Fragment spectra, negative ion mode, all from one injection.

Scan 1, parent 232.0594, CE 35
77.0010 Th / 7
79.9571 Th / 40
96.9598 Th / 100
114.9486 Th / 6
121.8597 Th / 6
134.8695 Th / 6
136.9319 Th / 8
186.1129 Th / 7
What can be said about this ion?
Likely inorganic or metal-containing ion. Estimated probability 0.80. It comes off at 7.5 min.

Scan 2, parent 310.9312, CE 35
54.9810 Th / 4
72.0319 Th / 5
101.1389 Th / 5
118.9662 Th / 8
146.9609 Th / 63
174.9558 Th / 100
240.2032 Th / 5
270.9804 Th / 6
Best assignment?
Likely inorganic or metal-containing ion. Estimated probability 0.80. It comes off at 7.5 min.

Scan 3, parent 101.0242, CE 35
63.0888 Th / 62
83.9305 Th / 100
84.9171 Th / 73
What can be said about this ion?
Ion formula probably C4H5O3-. Possibly formed in the source. The spectrum may be mixed. It comes off at 7.5 min.

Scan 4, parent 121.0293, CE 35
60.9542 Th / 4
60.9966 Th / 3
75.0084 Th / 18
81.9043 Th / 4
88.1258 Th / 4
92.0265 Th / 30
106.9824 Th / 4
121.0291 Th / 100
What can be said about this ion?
Composition C7H5O2-; not identified further. This scan alone may not settle the call. It comes off at 7.5 min.

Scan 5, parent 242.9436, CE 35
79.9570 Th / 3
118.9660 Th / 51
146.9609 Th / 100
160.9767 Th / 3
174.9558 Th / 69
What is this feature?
Likely inorganic or metal-containing ion. This scan alone may not settle the call. Estimated probability 0.78. It comes off at 7.5 min.

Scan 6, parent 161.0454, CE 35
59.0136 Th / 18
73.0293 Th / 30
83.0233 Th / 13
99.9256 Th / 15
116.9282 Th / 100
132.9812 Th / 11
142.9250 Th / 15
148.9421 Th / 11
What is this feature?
Likely inorganic or metal-containing ion. Estimated probability 0.80. It comes off at 7.5 min.

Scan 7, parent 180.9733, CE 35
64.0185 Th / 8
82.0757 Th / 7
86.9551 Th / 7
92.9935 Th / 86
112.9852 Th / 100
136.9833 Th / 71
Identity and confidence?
Likely inorganic or metal-containing ion. Estimated probability 0.80. The spectrum may be mixed. It comes off at 7.6 min.

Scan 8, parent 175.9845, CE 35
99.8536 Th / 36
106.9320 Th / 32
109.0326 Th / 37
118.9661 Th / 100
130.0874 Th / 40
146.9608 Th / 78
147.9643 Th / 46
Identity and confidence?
Likely inorganic or metal-containing ion. Estimated probability 0.65. It comes off at 7.6 min.

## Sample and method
Organism or sample type: Homo sapiens
Instrument: Thermo Fusion Tribrid Orbitrap
Preparation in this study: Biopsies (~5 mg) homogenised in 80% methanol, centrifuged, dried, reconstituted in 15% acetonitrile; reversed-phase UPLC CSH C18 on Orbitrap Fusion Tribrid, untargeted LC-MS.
Treatment: after FMT-AID
Clinical group: ulcerative colitis
Material: colon biopsy
This injection: chromatography: Reversed phase; ACQUITY UPLC CSH C18 (100 x 1 mm, 1.7 um); factor: Post-FMT
Project: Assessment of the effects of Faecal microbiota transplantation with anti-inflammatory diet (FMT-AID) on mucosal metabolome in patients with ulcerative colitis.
